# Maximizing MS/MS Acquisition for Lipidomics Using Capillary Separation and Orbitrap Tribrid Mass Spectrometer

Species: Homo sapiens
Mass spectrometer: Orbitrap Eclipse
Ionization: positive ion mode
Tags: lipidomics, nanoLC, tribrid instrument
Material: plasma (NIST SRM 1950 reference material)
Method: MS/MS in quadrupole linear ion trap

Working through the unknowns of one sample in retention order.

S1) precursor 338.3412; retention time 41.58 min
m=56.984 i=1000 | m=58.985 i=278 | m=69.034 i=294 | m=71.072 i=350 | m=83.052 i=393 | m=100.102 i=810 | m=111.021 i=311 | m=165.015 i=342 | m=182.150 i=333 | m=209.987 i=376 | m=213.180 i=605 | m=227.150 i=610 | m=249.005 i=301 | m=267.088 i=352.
Not annotated.

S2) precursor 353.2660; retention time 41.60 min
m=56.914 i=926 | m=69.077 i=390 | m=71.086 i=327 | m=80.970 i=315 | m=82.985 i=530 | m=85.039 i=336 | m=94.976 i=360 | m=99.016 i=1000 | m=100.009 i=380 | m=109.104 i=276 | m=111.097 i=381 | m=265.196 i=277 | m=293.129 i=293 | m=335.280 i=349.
No annotation.

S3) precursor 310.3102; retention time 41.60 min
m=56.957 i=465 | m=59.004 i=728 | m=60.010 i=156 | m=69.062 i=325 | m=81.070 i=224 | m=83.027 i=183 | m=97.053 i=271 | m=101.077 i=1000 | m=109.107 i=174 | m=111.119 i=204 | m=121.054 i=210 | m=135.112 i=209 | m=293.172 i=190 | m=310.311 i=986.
No confident match or formula.

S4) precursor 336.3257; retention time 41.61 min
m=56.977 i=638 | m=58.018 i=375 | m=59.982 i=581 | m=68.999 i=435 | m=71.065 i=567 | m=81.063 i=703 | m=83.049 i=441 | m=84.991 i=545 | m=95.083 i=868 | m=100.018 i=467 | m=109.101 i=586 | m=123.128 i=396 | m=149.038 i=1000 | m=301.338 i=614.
Unknown.

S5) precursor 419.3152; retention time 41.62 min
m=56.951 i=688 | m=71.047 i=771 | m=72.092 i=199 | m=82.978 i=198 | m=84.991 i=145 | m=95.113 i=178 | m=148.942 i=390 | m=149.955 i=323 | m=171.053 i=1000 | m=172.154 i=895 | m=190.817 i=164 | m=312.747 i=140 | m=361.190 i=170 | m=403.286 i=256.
Ion formula probably C26H43O4+. Much of the strong signal is not assigned to this ion.

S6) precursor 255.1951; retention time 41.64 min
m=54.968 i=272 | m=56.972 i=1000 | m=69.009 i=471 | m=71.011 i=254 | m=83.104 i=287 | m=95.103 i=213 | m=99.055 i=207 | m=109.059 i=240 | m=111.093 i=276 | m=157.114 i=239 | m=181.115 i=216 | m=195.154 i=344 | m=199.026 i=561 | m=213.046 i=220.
No confident match or formula.

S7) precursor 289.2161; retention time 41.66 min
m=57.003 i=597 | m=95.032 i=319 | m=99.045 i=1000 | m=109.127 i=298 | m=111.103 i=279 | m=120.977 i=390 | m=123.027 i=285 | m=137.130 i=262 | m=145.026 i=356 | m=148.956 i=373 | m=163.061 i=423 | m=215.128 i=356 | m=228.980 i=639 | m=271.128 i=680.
Ion formula probably C19H29O2+. Much of the strong signal is not assigned to this ion.

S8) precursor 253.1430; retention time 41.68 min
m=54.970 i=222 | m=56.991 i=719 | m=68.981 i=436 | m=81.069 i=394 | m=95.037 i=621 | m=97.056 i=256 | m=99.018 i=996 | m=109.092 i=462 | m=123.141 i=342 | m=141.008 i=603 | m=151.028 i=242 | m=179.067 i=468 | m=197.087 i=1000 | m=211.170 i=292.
No confident match or formula.

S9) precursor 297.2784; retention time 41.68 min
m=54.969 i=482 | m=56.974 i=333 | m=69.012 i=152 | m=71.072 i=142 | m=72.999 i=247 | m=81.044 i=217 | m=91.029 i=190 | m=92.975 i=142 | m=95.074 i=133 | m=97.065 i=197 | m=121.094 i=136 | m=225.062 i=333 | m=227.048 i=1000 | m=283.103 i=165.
No annotation.

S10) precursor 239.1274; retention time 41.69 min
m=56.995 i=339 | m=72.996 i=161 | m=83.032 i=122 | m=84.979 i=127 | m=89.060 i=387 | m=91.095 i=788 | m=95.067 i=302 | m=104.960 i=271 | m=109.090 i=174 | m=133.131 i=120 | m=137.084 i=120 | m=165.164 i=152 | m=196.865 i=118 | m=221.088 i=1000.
No annotation.

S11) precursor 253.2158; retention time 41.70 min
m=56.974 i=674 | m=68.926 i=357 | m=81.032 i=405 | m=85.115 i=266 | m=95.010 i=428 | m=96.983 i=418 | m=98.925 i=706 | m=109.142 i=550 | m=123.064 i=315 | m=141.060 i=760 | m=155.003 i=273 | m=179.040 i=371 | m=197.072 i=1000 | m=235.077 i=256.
No annotation.

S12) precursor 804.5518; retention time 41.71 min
m=86.055 i=111 | m=146.904 i=216 | m=184.006 i=281 | m=313.298 i=64 | m=495.337 i=38 | m=551.361 i=96 | m=599.507 i=87 | m=607.332 i=42 | m=607.794 i=39 | m=621.519 i=1000 | m=663.505 i=43 | m=745.478 i=226 = C41H71NaO8P+ loss of C3H9N | m=804.550 i=279 = C44H80NNaO8P+ (precursor).
Ion formula probably C44H80NNaO8P+. Class: Glycerophospholipids. Confidence 0.52.

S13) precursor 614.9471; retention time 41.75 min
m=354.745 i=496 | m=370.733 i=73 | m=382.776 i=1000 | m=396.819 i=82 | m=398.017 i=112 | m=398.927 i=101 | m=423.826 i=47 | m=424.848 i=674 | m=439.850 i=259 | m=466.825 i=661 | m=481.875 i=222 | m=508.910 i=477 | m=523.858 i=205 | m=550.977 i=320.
Likely inorganic or metal-containing ion. Confidence 0.65.

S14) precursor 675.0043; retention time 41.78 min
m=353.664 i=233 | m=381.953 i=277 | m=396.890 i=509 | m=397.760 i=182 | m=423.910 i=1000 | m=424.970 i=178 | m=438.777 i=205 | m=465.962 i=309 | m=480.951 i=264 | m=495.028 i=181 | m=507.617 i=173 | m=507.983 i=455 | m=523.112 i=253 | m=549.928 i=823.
Likely inorganic or metal-containing ion. Confidence 0.65.

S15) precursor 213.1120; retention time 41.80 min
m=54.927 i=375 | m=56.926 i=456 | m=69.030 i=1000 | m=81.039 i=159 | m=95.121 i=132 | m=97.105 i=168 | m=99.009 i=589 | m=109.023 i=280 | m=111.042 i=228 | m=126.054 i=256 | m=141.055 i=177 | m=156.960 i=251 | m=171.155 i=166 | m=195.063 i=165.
Ion formula probably C11H17O4+. Much of the strong signal is not assigned to this ion.

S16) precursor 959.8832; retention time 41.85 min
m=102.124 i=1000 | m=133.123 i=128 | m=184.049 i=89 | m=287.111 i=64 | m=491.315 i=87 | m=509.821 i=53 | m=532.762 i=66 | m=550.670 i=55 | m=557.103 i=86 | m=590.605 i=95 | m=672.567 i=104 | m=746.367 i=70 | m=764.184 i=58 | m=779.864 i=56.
Ion formula probably C61H116NO6+. The selected precursor is its M+1 isotope peak.

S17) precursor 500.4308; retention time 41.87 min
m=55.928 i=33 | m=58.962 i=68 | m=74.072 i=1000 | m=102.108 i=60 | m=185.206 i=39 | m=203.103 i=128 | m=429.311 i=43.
Ion formula probably C29H58NO5+. Confidence 0.54.

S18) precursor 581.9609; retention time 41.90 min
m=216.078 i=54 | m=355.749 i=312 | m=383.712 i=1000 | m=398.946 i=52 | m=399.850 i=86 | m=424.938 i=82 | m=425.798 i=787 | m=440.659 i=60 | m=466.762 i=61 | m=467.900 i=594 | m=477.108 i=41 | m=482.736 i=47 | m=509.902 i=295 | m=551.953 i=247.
Likely inorganic or metal-containing ion. Confidence 0.65.

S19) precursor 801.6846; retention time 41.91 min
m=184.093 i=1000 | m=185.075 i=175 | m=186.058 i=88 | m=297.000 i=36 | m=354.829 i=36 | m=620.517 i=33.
Ion formula probably C46H94N2O6P+.

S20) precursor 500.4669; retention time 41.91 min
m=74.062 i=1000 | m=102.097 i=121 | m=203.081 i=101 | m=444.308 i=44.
Ion formula probably C30H62NO4+. Much of the strong signal is not assigned to this ion.

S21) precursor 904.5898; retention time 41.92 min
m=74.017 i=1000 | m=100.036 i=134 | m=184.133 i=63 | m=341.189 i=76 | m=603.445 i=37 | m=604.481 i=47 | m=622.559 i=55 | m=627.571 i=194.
Ion formula probably C47H87NO13P+. Much of the strong signal is not assigned to this ion.

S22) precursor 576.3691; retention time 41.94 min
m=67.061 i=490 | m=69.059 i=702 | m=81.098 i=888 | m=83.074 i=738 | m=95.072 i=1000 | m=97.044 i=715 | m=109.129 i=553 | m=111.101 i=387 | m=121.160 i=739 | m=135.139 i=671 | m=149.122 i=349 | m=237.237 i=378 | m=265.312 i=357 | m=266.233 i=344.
No confident match or formula.

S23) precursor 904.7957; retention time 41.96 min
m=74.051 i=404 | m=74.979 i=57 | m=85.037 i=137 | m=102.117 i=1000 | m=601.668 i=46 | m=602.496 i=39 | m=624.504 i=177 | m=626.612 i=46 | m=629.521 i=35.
Ion formula probably C56H106NO7+. This ion alone may not settle the call. Much of the strong signal is not assigned to this ion.

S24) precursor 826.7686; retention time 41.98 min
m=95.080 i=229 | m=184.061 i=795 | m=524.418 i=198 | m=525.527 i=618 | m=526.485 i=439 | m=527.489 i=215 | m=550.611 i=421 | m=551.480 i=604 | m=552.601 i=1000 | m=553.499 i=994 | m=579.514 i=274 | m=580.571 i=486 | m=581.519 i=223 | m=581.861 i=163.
Unassigned.

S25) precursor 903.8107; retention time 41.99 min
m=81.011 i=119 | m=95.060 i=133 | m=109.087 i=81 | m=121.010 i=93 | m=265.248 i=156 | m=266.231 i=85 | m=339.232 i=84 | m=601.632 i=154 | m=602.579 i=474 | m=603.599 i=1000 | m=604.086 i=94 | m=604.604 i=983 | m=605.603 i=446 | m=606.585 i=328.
Ion formula probably C56H107N2O6+. This ion alone may not settle the call.

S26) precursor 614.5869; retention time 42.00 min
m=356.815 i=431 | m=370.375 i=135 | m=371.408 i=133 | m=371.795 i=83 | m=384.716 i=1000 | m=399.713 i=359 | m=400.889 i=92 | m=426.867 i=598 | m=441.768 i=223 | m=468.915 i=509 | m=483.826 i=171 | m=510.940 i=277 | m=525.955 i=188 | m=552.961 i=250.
Likely inorganic or metal-containing ion. Confidence 0.65.

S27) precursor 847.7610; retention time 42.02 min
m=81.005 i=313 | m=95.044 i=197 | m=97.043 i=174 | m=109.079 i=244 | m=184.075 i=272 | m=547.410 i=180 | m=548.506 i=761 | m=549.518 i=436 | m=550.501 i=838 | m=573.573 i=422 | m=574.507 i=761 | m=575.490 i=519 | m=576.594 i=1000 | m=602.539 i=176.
Ion formula probably C53H100NO6+. The selected precursor is its M+1 isotope peak.

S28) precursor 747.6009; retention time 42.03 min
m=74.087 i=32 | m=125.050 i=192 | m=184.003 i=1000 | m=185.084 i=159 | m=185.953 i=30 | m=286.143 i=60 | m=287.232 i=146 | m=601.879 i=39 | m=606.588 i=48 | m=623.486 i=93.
Ion formula probably C41H84N2O7P+.

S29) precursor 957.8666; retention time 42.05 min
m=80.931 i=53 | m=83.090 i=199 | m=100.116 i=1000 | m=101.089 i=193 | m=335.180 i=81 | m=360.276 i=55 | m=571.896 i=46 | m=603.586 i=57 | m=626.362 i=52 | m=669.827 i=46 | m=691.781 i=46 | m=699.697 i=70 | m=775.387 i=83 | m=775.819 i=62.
Ion formula probably C61H114NO6+. The selected precursor is its M+1 isotope peak.
